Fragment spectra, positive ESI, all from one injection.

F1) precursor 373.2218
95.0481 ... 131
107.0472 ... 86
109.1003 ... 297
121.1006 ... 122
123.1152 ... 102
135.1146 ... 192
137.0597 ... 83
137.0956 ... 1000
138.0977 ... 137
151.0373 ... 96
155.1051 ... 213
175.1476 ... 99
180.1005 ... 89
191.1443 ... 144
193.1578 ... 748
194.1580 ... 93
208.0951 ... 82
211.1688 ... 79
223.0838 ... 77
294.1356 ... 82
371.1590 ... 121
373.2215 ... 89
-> C19H33O7+; most likely C19H32O7 as [M+H]+. No structure assigned. (p = 0.83). Eluted at 3.6 min.
Annotated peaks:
- 373.2215: C19H33O7+ (precursor)
- 211.1688: C13H23O2+
- 193.1578: C13H21O+
- 175.1476: C13H19+
- 155.1051: C9H15O2+
- 151.0373: C8H7O3+
- 137.0956: C9H13O+
- 137.0597: C8H9O2+
- 123.1152: C9H15+
- 121.1006: C9H13+
- 109.1003: C8H13+
- 95.0481: C6H7O+

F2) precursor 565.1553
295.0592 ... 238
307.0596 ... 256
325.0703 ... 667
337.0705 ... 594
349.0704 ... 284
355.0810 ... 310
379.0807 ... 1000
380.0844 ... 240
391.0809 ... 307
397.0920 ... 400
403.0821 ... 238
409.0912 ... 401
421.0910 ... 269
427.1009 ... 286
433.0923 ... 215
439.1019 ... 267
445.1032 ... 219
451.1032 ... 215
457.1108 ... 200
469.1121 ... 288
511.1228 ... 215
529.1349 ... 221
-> Ion formula C26H29O14+; adduct and structure open. Eluted at 3.6 min.

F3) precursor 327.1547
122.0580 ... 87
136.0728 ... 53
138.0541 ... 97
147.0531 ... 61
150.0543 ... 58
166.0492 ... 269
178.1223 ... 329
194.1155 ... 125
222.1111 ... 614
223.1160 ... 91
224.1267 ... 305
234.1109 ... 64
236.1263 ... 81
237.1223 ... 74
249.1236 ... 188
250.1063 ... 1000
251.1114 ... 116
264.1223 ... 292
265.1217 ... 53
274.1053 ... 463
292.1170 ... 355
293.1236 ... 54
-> Ion formula probably C15H23N2O6+. (p = 0.52). Eluted at 3.7 min.
Annotated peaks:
- 292.1170: C15H18NO5+
- 274.1053: C15H16NO4+
- 264.1223: C14H18NO4+
- 250.1063: C13H16NO4+
- 237.1223: C12H17N2O3+
- 236.1263: C13H18NO3+
- 234.1109: C13H16NO3+
- 224.1267: C12H18NO3+
- 222.1111: C12H16NO3+
- 178.1223: C11H16NO+
- 166.0492: C8H8NO3+
- 150.0543: C8H8NO2+
- 138.0541: C7H8NO2+

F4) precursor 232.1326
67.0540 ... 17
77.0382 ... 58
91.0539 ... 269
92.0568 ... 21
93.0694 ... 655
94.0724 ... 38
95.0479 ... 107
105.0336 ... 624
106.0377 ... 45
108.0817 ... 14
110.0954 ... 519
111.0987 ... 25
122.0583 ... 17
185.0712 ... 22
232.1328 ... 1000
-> Tentatively [(1R,5S)-8-azabicyclo[3.2.1]octan-3-yl] benzoate, O=C(OC1CC2CCC(C1)N2)c1ccccc1 (C14H17NO2, [M+H]+). (p = 0.70). Eluted at 3.7 min.
Candidates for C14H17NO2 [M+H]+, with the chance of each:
- 0.70 [(1R,5S)-8-azabicyclo[3.2.1]octan-3-yl] benzoate, O=C(OC1CC2CCC(C1)N2)c1ccccc1
- 0.30 something else
Annotated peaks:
- 232.1328: C14H18NO2+ (precursor)
- 110.0954: C7H12N+
- 105.0336: C7H5O+
- 95.0479: C6H7O+
- 93.0694: C7H9+
- 91.0539: C7H7+
- 77.0382: C6H5+

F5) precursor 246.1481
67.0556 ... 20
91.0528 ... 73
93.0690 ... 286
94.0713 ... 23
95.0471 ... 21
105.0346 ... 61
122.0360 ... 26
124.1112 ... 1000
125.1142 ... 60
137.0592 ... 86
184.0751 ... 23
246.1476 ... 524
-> Tentatively 3beta-Benzoyloxytropane, CN1C2CCC1CC(OC(=O)c1ccccc1)C2 (C15H19NO2, [M+H]+). (p = 0.64). Eluted at 3.7 min.
Candidates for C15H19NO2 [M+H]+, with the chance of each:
- 0.64 3beta-Benzoyloxytropane, CN1C2CCC1CC(OC(=O)c1ccccc1)C2
- 0.36 something else
Annotated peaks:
- 246.1476: C15H20NO2+ (precursor)
- 137.0592: C8H9O2+
- 124.1112: C8H14N+
- 93.0690: C7H9+
- 91.0528: C7H7+

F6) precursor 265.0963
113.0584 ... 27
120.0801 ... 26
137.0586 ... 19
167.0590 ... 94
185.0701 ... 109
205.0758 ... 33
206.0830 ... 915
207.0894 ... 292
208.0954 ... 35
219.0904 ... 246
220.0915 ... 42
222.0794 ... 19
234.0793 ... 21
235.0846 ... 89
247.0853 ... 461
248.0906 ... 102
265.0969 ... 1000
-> Likely Perlolyrine, OCc1ccc(-c2nccc3c2[nH]c2ccccc23)o1 (C16H12N2O2, [M+H]+). (p = 0.74). Eluted at 4.0 min.
Candidates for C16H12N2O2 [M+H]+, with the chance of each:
- 0.74 Perlolyrine, OCc1ccc(-c2nccc3c2[nH]c2ccccc23)o1
- 0.26 something else
Annotated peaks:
- 265.0969: C16H13N2O2+ (precursor)
- 247.0853: C16H11N2O+
- 235.0846: C15H11N2O+
- 219.0904: C15H11N2+
- 206.0830: C14H10N2+•
- 185.0701: C11H9N2O+
- 167.0590: C11H7N2+ from *c1nccc2c1[nH]c1ccccc12

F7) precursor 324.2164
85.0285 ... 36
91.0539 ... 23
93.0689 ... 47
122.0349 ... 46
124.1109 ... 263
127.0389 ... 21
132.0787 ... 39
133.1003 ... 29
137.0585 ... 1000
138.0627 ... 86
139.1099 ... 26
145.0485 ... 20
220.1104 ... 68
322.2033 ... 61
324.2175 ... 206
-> Ion formula probably C18H30NO4+. (p = 0.52). Eluted at 4.1 min.
Annotated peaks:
- 324.2175: C18H30NO4+ (precursor)
- 137.0585: C8H9O2+
- 124.1109: C8H14N+
- 93.0689: C7H9+

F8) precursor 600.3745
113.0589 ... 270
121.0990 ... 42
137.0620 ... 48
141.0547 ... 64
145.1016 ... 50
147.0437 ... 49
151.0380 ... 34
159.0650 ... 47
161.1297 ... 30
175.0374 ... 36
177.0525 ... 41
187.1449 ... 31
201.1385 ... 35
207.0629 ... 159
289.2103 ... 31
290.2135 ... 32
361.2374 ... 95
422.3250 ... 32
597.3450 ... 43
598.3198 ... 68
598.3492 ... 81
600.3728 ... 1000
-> Small ions: 113.0589 C6H9O2+. Formula: undetermined. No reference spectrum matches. Eluted at 4.2 min.

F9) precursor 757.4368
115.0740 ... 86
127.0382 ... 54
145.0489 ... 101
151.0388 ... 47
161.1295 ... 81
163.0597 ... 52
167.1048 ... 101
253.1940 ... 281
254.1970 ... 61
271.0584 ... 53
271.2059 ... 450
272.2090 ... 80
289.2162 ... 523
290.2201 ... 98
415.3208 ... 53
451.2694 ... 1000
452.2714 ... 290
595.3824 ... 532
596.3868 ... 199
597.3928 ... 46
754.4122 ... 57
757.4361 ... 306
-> Precursor loses C6H10O5 to 595.3824. Small ions: 145.0489 C6H9O4+, 127.0382 C6H7O3+. Formula: undetermined. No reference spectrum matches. Eluted at 4.2 min.

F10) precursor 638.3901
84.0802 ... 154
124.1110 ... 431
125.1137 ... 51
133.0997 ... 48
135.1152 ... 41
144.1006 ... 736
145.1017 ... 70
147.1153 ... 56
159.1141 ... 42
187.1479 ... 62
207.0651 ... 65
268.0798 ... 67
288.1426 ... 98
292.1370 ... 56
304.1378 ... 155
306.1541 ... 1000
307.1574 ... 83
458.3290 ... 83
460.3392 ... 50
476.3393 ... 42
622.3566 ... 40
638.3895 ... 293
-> Small ions: 124.1110 C8H14N+, 84.0802 C5H10N+. Commonly read as 84.0802 (lysine or pipecolate immonium), though other structures fit. Formula: undetermined. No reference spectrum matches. Eluted at 4.3 min.

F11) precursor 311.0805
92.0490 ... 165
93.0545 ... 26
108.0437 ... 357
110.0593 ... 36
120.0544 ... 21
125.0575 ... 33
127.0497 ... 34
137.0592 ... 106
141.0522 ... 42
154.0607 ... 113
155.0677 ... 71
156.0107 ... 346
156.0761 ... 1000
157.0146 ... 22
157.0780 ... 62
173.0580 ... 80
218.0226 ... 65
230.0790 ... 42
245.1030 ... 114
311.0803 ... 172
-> Likely Sulfadimethoxine, COc1cc(NS(=O)(=O)c2ccc(N)cc2)nc(OC)n1 (C12H14N4O4S, [M+H]+). (p = 0.78). Eluted at 4.4 min.
Candidates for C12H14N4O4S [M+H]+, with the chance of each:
- 0.78 Sulfadimethoxine, COc1cc(NS(=O)(=O)c2ccc(N)cc2)nc(OC)n1
- 0.09 sulphamoprine, COc1cc(OC)nc(NS(=O)(=O)c2ccc(N)cc2)n1
- 0.05 Sulfadoxine, COc1ncnc(NS(=O)(=O)c2ccc(N)cc2)c1OC
- 0.08 something else
Annotated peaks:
- 311.0803: C12H15N4O4S+ (precursor)
- 245.1030: C12H13N4O2+
- 218.0226: C6H8N3O4S+ from *S(=O)(=O)Nc1cc(OC)nc(OC)n1
- 156.0761: C6H10N3O2+ from *Nc1cc(OC)nc(OC)n1
- 156.0107: C6H6NO2S+ from *S(=O)(=O)c1ccc(N)cc1
- 154.0607: C6H8N3O2+ from *Nc1cc(OC)nc(OC)n1
- 137.0592: C8H9O2+
- 108.0437: C6H6NO+
- 92.0490: C6H6N+ from *c1ccc(N)cc1

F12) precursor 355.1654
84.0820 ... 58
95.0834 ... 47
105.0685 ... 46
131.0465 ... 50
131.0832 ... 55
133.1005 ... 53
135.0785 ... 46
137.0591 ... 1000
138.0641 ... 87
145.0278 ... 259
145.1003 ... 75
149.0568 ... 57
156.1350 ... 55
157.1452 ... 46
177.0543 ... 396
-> C20H23N2O4+; most likely C20H22N2O4 as [M+H]+. No structure assigned. (p = 0.76). Eluted at 4.4 min.
Annotated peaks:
- 177.0543: C10H9O3+
- 145.1003: C11H13+
- 145.0278: C9H5O2+
- 137.0591: C8H9O2+
- 133.1005: C10H13+
- 105.0685: C8H9+

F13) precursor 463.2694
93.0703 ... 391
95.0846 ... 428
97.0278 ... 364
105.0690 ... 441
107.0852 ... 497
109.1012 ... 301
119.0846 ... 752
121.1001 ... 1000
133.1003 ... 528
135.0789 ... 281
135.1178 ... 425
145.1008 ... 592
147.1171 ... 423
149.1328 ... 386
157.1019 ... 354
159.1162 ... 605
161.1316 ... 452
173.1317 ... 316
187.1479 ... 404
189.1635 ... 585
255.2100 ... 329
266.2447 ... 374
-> Ion formula probably C26H39O7+. (p = 0.50). Eluted at 4.5 min.
Annotated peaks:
- 255.2100: C19H27+
- 189.1635: C14H21+
- 187.1479: C14H19+
- 173.1317: C13H17+
- 161.1316: C12H17+
- 159.1162: C12H15+
- 145.1008: C11H13+
- 135.0789: C9H11O+
- 133.1003: C10H13+
- 121.1001: C9H13+
- 119.0846: C9H11+
- 109.1012: C8H13+
- 107.0852: C8H11+
- 105.0690: C8H9+
- 97.0278: C5H5O2+
- 95.0846: C7H11+
- 93.0703: C7H9+

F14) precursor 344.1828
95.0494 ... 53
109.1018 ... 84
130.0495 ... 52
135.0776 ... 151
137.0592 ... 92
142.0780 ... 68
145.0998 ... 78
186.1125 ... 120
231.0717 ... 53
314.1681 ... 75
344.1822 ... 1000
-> Ion formula probably C18H27NNaO4+. (p = 0.72). Eluted at 4.6 min.
Annotated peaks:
- 344.1822: C18H27NNaO4+ (precursor)
- 145.0998: C11H13+
- 137.0592: C8H9O2+
- 135.0776: C7H12NaO+
- 130.0495: C5H8NO3+
- 95.0494: C6H7O+

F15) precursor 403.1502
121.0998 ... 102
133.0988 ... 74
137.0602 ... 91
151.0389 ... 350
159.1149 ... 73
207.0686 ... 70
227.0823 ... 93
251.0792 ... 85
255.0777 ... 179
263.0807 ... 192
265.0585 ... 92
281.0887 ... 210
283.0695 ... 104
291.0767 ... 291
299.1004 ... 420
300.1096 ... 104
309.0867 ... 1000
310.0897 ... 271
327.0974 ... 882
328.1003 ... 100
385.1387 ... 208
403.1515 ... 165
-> Ion formula probably C20H23N2O7+. Eluted at 4.6 min.

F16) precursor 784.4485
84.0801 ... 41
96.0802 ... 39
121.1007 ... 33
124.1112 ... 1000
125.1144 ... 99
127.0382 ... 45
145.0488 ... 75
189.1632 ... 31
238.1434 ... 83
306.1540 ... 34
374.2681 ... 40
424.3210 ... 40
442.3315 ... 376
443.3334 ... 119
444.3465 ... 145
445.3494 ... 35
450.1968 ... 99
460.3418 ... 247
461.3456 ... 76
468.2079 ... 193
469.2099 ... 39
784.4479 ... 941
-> Precursor loses C12H20O10 to 460.3418. Small ions: 145.0488 C6H9O4+, 124.1112 C8H14N+. Formula: undetermined. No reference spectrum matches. Eluted at 4.7 min.

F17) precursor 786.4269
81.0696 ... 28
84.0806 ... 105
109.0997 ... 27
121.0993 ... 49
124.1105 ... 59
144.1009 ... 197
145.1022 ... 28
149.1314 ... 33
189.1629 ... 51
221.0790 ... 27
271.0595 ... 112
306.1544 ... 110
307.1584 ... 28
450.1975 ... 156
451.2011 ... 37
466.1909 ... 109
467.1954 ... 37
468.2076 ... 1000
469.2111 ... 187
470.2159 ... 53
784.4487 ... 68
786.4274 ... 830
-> Small ions: 144.1009 C7H14NO2+, 84.0806 C5H10N+. Formula: undetermined. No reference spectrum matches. Eluted at 4.7 min.

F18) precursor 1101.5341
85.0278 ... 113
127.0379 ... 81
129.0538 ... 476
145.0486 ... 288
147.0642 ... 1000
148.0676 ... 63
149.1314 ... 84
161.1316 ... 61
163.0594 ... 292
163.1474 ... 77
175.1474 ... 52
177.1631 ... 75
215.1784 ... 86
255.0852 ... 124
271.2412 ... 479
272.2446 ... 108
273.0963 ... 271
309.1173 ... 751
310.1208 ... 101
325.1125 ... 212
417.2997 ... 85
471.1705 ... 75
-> Tentatively C=CC(C)(CCC=C(C)CCC=C(C)CCC=C(C)COC1OC(COC2OC(C)C(O)C(O)C2O)C(O)C(O)C1OC1OC(CO)C(O)C(O)C1O)OC1OC(CO)C(OC2OC(CO)C(O)C(O)C2O)C(O)C1O or a related isomer (C50H84O26, [M+H]+). (p = 0.53). Eluted at 4.7 min.
Candidates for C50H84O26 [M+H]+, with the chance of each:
- 0.20 C=CC(C)(CCC=C(C)CCC=C(C)CCC=C(C)COC1OC(COC2OC(C)C(O)C(O)C2O)C(O)C(O)C1OC1OC(CO)C(O)C(O)C1O)OC1OC(CO)C(O)C(O)C1OC1OC(CO)C(O)C(O)C1O
- 0.17 Capsianoside III, C=CC(C)(CCC=C(C)CCC=C(C)CCC=C(C)COC1OC(CO)C(O)C(O)C1OC1OC(COC2OC(C)C(O)C(O)C2O)C(O)C(O)C1O)OC1OC(CO)C(O)C(O)C1OC1OC(CO)C(O)C(O)C1O
- 0.05 C=CC(C)(CCC=C(C)CCC=C(C)CCC=C(C)COC1OC(COC2OC(C)C(O)C(O)C2O)C(O)C(O)C1OC1OC(CO)C(O)C(O)C1O)OC1OC(CO)C(OC2OC(CO)C(O)C(O)C2O)C(O)C1O
- 0.04 C=CC(C)(CCC=C(C)CCC=C(C)C(O)CC=C(C)COC1OC(COC2OC(C)C(O)C(O)C2O)C(OC2OC(C)C(O)C(O)C2O)C(O)C1O)OC1OC(CO)C(O)C(O)C1OC1OC(CO)C(O)C(O)C1O
- 0.54 something else
Annotated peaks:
- 471.1705: C36H23O+
- 325.1125: C12H21O10+
- 309.1173: C12H21O9+
- 273.0963: C12H17O7+
- 271.2412: C20H31+
- 255.0852: C12H15O6+
- 215.1784: C16H23+
- 177.1631: C13H21+
- 175.1474: C13H19+
- 163.1474: C12H19+
- 163.0594: C6H11O5+
- 161.1316: C12H17+
- 149.1314: C11H17+
- 147.0642: C6H11O4+
- 145.0486: C6H9O4+
- 129.0538: C6H9O3+
- 127.0379: C6H7O3+
- 85.0278: C4H5O2+

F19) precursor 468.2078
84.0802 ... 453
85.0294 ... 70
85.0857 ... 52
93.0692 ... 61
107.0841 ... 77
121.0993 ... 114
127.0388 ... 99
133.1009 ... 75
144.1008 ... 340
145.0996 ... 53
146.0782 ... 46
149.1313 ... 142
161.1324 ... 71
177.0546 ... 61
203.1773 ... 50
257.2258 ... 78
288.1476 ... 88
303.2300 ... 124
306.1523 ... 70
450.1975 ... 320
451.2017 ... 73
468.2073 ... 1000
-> Ion formula probably C19H34NO12+. (p = 0.57). Eluted at 4.8 min.
Annotated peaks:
- 468.2073: C19H34NO12+ (precursor)
- 306.1523: C13H24NO7+
- 177.0546: C10H9O3+
- 161.1324: C12H17+
- 149.1313: C11H17+
- 145.0996: C11H13+
- 144.1008: C7H14NO2+
- 133.1009: C10H13+
- 127.0388: C6H7O3+
- 107.0841: C8H11+
- 93.0692: C7H9+
- 84.0802: C5H10N+

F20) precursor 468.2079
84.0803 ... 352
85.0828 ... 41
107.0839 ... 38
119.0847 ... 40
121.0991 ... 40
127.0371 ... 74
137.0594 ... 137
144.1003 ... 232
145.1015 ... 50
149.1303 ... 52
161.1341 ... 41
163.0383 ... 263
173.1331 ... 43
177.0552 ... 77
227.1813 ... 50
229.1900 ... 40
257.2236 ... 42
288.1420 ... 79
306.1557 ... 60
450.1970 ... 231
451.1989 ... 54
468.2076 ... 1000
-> Ion formula probably C19H34NO12+. (p = 0.55). Eluted at 5.1 min.
Annotated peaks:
- 468.2076: C19H34NO12+ (precursor)
- 288.1420: C13H22NO6+
- 163.0383: C9H7O3+
- 144.1003: C7H14NO2+
- 137.0594: C8H9O2+
- 119.0847: C9H11+
- 84.0803: C5H10N+

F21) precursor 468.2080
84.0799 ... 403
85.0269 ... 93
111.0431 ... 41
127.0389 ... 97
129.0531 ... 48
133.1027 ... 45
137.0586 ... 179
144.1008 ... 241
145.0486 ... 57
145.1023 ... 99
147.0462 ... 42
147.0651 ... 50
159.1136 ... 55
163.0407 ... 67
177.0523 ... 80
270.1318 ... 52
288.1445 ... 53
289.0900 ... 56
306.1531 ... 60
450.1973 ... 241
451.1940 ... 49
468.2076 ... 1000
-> Precursor loses C6H10O5 to 306.1531, C6H12O6 to 288.1445, C12H20O10 to 144.1008. Small ions: 127.0389 C6H7O3+, 84.0799 C5H10N+. Commonly read as 84.0799 (lysine or pipecolate immonium), though other structures fit. Formula: undetermined. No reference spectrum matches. Eluted at 5.1 min.

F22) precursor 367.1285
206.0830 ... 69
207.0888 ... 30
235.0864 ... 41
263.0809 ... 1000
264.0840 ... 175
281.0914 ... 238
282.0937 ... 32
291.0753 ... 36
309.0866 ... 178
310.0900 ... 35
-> C20H19N2O5+; most likely C20H18N2O5 as [M+H]+. No structure assigned. Class: Harmala alkaloids. (p = 0.80). Eluted at 5.1 min.
Annotated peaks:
- 309.0866: C17H13N2O4+
- 281.0914: C16H13N2O3+
- 263.0809: C16H11N2O2+

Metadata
Source given for the study: food metagenome
Mass spectrometer: maXis
Run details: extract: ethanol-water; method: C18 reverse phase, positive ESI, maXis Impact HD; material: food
Project: GFOP - Food - Plate1-26;28
MassIVE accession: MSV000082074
